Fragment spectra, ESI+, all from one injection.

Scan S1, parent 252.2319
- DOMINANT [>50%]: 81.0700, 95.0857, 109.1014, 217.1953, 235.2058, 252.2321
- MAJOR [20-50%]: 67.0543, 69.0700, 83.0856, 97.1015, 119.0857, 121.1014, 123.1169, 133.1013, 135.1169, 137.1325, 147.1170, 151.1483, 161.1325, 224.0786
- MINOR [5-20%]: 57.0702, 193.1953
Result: Ion C16H30NO+, likely [M+H]+ of C16H29NO; structure open. Confidence 0.80. Retention 1103 s.
Annotated peaks: 57.0702 C4H9+; 67.0543 C5H7+; 69.0700 C5H9+; 81.0700 C6H9+; 83.0856 C6H11+; 95.0857 C7H11+; 97.1015 C7H13+; 109.1014 C8H13+; 119.0857 C9H11+; 121.1014 C9H13+; 123.1169 C9H15+; 133.1013 C10H13+; 135.1169 C10H15+; 137.1325 C10H17+; 151.1483 C11H19+; 193.1953 C14H25+ (C2H5NO lost); 217.1953 C16H25+ (H2O + NH3 lost); 235.2058 C16H27O+ (NH3 lost); 252.2321 precursor

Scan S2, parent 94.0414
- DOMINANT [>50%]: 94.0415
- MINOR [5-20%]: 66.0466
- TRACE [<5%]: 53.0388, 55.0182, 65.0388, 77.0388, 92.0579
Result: Neutral losses: CO to 66.0466. Small ions: 65.0388 C5H5+, 55.0182 C3H3O+, 53.0388 C4H5+. Retention 1107 s.

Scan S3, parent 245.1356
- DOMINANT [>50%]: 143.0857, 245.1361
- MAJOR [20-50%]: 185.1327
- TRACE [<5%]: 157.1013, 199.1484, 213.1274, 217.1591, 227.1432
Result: Formula candidates: C16H21S+, score 0.31. Small ions: 157.1013 C12H13+, 143.0857 C11H11+. Retention 1109 s.

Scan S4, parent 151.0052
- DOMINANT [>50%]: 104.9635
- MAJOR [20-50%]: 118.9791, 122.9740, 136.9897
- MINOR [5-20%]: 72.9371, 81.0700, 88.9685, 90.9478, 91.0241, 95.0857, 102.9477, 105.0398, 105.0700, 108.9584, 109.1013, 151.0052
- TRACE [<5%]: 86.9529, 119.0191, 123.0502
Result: Likely inorganic or metal-containing ion. Confidence 0.80. Retention 1112 s.

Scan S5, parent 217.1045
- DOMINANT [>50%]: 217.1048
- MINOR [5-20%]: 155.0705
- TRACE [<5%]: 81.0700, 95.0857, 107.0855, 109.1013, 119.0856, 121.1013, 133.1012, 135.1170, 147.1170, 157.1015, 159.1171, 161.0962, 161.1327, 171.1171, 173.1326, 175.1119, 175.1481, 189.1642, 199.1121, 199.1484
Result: Small ions: 171.1171 C13H15+, 159.1171 C12H15+, 157.1015 C12H13+, 133.1012 C10H13+, 119.0856 C9H11+, 107.0855 C8H11+, 81.0700 C6H9+. Retention 1115 s.

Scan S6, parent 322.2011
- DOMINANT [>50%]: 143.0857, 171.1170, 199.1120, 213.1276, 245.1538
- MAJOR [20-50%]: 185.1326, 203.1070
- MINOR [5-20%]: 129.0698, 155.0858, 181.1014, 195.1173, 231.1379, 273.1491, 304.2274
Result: Ion C18H28NO4+, likely [M+NH4]+ of C18H24O4; structure open. Confidence 0.93. Retention 1118 s.
Annotated peaks: 129.0698 C10H9+; 143.0857 C11H11+; 155.0858 C12H11+; 171.1170 C13H15+; 185.1326 C14H17+; 195.1173 C15H15+; 203.1070 C13H15O2+; 213.1276 C15H17O+; 231.1379 C15H19O2+ (C3H9NO2 lost); 245.1538 C16H21O2+ (C2H7NO2 lost); 273.1491 C17H21O3+ (CH7NO lost)

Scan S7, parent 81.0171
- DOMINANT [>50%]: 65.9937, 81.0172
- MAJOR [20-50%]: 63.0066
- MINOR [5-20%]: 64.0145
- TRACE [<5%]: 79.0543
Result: Neutral losses: H2O to 63.0066. Retention 1123 s.

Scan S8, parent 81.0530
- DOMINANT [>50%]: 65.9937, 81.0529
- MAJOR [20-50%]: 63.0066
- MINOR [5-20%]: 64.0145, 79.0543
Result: Best ion formula, uncertain: C5H6N+. What was isolated is the M+1 isotope of that ion. Retention 1128 s.

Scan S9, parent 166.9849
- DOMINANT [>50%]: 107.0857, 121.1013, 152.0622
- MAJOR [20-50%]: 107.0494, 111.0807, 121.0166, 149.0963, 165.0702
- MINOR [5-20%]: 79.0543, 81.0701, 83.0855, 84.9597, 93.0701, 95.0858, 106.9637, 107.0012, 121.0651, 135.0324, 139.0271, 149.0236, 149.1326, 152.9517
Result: Likely inorganic or metal-containing ion. This scan alone may not settle the call. Confidence 0.78. Retention 1128 s.

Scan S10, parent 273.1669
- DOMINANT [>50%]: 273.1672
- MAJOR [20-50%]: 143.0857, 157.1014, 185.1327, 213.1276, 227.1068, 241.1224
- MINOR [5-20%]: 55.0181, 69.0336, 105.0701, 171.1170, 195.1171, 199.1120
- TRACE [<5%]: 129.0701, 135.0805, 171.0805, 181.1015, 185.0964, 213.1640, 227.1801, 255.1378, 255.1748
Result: Small ions: 171.1170 C13H15+, 157.1014 C12H13+, 143.0857 C11H11+, 129.0701 C10H9+, 105.0701 C8H9+, 69.0336 C4H5O+, 55.0181 C3H3O+. Retention 1132 s.

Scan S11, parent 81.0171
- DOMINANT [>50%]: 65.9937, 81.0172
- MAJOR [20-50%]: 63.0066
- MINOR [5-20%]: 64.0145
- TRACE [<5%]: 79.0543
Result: Neutral losses: H2O to 63.0066. Retention 1145 s.

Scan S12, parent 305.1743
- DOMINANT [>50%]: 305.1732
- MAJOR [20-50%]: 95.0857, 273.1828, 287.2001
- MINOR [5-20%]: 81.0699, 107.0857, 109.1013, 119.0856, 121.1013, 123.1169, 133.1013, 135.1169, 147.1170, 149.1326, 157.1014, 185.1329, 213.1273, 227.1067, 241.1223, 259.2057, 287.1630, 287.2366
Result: Best ion formula, uncertain: C18H25O4+. This scan alone may not settle the call. Confidence 0.79. Retention 1147 s.
Annotated peaks: 81.0699 C6H9+; 95.0857 C7H11+; 107.0857 C8H11+; 109.1013 C8H13+; 119.0856 C9H11+; 121.1013 C9H13+; 123.1169 C9H15+; 133.1013 C10H13+; 135.1169 C10H15+; 147.1170 C11H15+; 149.1326 C11H17+; 157.1014 C12H13+; 185.1329 C14H17+; 213.1273 C15H17O+ (C3H8O3 lost); 227.1067 C15H15O2+ (C3H10O2 lost); 241.1223 C16H17O2+ (C2H8O2 lost); 305.1732 precursor

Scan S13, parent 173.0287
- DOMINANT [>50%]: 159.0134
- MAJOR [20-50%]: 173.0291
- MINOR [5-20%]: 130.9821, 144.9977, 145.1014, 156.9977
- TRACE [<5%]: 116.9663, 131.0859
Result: Neutral losses: C2H4 to 144.9977. Retention 1150 s.

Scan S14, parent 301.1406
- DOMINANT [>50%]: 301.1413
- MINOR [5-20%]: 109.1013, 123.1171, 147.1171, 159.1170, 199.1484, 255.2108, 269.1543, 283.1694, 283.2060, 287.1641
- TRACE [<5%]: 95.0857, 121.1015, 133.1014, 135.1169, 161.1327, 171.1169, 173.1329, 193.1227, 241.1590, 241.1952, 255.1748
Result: Best ion formula, uncertain: C16H22NaO4+. This scan alone may not settle the call. Confidence 0.82. Retention 1154 s.
Annotated peaks: 95.0857 C7H11+; 109.1013 C8H13+; 121.1015 C9H13+; 123.1171 C9H15+; 133.1014 C10H13+; 135.1169 C10H15+; 147.1171 C11H15+; 159.1170 C12H15+; 161.1327 C12H17+; 171.1169 C13H15+; 173.1329 C13H17+; 193.1227 C12H17O2+; 199.1484 C15H19+; 301.1413 precursor

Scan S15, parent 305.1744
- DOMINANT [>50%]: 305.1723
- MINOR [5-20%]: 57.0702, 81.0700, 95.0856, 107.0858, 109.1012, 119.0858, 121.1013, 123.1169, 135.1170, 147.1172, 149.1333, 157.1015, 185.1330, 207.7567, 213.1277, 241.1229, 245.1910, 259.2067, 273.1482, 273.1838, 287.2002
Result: Neutral losses: CH4O to 273.1482. Small ions: 157.1015 C12H13+, 149.1333 C11H17+, 147.1172 C11H15+, 135.1170 C10H15+, 123.1169 C9H15+, 121.1013 C9H13+, 119.0858 C9H11+, 109.1012 C8H13+, 107.0858 C8H11+, 95.0856 C7H11+, 81.0700 C6H9+, 57.0702 C4H9+. Retention 1158 s.

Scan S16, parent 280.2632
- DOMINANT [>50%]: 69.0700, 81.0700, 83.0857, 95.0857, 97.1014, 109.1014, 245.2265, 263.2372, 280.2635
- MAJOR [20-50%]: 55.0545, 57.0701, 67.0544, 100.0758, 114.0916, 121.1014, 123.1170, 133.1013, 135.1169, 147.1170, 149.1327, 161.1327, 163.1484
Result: Composition C18H34NO+; not identified further. Class: Fatty Acyls. Confidence 1.00. Retention 1169 s.
Annotated peaks: 55.0545 C4H7+; 57.0701 C4H9+; 67.0544 C5H7+; 69.0700 C5H9+; 81.0700 C6H9+; 83.0857 C6H11+; 95.0857 C7H11+; 97.1014 C7H13+; 100.0758 C5H10NO+; 109.1014 C8H13+; 114.0916 C6H12NO+; 121.1014 C9H13+; 123.1170 C9H15+; 133.1013 C10H13+; 135.1169 C10H15+; 147.1170 C11H15+; 149.1327 C11H17+; 163.1484 C12H19+; 245.2265 C18H29+ (H2O + NH3 lost); 263.2372 C18H31O+ (NH3 lost); 280.2635 precursor

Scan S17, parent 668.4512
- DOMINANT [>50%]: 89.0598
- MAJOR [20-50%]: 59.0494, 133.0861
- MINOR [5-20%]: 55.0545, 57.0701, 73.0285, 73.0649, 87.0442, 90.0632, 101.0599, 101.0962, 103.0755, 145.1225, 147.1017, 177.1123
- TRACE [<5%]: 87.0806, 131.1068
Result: Small ions: 145.1225 C8H17O2+, 133.0861 C6H13O3+, 103.0755 C5H11O2+, 101.0962 C6H13O+, 101.0599 C5H9O2+, 89.0598 C4H9O2+, 87.0442 C4H7O2+, 73.0649 C4H9O+, 73.0285 C3H5O2+, 59.0494 C3H7O+, 57.0701 C4H9+, 55.0545 C4H7+. Commonly read as 133.0861 (polyethylene glycol unit), 89.0598 (polyethylene glycol unit), though other structures fit. Retention 1181 s.

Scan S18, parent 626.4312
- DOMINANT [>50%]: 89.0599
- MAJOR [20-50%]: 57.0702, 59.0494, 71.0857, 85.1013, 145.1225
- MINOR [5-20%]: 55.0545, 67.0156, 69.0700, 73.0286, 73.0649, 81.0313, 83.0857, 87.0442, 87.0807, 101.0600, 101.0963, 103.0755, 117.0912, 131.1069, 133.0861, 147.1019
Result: Small ions: 147.1019 C7H15O3+, 145.1225 C8H17O2+, 133.0861 C6H13O3+, 131.1069 C7H15O2+, 117.0912 C6H13O2+, 103.0755 C5H11O2+, 101.0963 C6H13O+, 101.0600 C5H9O2+, 89.0599 C4H9O2+, 87.0807 C5H11O+, 87.0442 C4H7O2+, 85.1013 C6H13+, 83.0857 C6H11+, 73.0649 C4H9O+, 73.0286 C3H5O2+, 71.0857 C5H11+, 69.0700 C5H9+, 59.0494 C3H7O+, 57.0702 C4H9+, 55.0545 C4H7+. Commonly read as 133.0861 (polyethylene glycol unit), 89.0599 (polyethylene glycol unit), though other structures fit. Retention 1231 s.

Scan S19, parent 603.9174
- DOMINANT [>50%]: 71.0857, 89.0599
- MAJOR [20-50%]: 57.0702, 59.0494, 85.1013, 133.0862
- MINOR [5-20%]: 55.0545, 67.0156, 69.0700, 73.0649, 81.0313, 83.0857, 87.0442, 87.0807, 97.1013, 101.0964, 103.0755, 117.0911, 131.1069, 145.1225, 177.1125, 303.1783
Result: Small ions: 145.1225 C8H17O2+, 133.0862 C6H13O3+, 131.1069 C7H15O2+, 103.0755 C5H11O2+, 101.0964 C6H13O+, 97.1013 C7H13+, 89.0599 C4H9O2+, 87.0807 C5H11O+, 87.0442 C4H7O2+, 85.1013 C6H13+, 83.0857 C6H11+, 73.0649 C4H9O+, 71.0857 C5H11+, 69.0700 C5H9+, 59.0494 C3H7O+, 57.0702 C4H9+, 55.0545 C4H7+. Commonly read as 133.0862 (polyethylene glycol unit), 89.0599 (polyethylene glycol unit), though other structures fit. Retention 1234 s.

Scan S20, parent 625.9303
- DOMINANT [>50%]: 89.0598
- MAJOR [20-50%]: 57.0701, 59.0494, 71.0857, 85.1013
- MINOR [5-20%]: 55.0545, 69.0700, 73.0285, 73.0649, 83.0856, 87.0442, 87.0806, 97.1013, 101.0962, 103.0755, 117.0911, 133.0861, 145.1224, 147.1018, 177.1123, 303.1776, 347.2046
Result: Small ions: 147.1018 C7H15O3+, 133.0861 C6H13O3+, 117.0911 C6H13O2+, 103.0755 C5H11O2+, 101.0962 C6H13O+, 97.1013 C7H13+, 89.0598 C4H9O2+, 87.0806 C5H11O+, 87.0442 C4H7O2+, 85.1013 C6H13+, 83.0856 C6H11+, 73.0649 C4H9O+, 73.0285 C3H5O2+, 71.0857 C5H11+, 69.0700 C5H9+, 59.0494 C3H7O+, 57.0701 C4H9+, 55.0545 C4H7+. Commonly read as 133.0861 (polyethylene glycol unit), 89.0598 (polyethylene glycol unit), though other structures fit. Retention 1235 s.

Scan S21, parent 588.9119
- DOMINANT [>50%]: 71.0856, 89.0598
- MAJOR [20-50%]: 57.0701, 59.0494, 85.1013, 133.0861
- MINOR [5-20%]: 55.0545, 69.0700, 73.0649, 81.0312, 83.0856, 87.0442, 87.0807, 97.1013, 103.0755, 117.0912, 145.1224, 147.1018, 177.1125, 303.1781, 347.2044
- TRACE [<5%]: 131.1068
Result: Small ions: 147.1018 C7H15O3+, 133.0861 C6H13O3+, 117.0912 C6H13O2+, 103.0755 C5H11O2+, 97.1013 C7H13+, 89.0598 C4H9O2+, 87.0807 C5H11O+, 87.0442 C4H7O2+, 85.1013 C6H13+, 83.0856 C6H11+, 73.0649 C4H9O+, 71.0856 C5H11+, 69.0700 C5H9+, 59.0494 C3H7O+, 57.0701 C4H9+, 55.0545 C4H7+. Commonly read as 133.0861 (polyethylene glycol unit), 89.0598 (polyethylene glycol unit), though other structures fit. Retention 1247 s.

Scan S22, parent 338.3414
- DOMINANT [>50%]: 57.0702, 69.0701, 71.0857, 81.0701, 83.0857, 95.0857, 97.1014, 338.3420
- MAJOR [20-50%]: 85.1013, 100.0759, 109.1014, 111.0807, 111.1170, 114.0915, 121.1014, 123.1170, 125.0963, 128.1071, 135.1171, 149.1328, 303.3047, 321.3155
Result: Ion C22H44NO+, likely [M+H]+ of C22H43NO; structure open. Class: Fatty Acyls. Confidence 0.95. Retention 1256 s.
Annotated peaks: 57.0702 C4H9+; 69.0701 C5H9+; 71.0857 C5H11+; 81.0701 C6H9+; 83.0857 C6H11+; 85.1013 C6H13+; 95.0857 C7H11+; 97.1014 C7H13+; 100.0759 C5H10NO+; 109.1014 C8H13+; 111.0807 C7H11O+; 111.1170 C8H15+; 114.0915 C6H12NO+; 121.1014 C9H13+; 123.1170 C9H15+; 125.0963 C8H13O+; 128.1071 C7H14NO+; 135.1171 C10H15+; 149.1328 C11H17+; 303.3047 C22H39+ (H2O + NH3 lost); 321.3155 C22H41O+ (NH3 lost); 338.3420 precursor

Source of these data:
Acquired on: Q Exactive HF
Extract: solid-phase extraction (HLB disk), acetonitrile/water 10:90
Method: LC-HRMS Q Exactive HF, positive mode
Material: river surface water
Setting: river, Luxembourg monitoring
Title: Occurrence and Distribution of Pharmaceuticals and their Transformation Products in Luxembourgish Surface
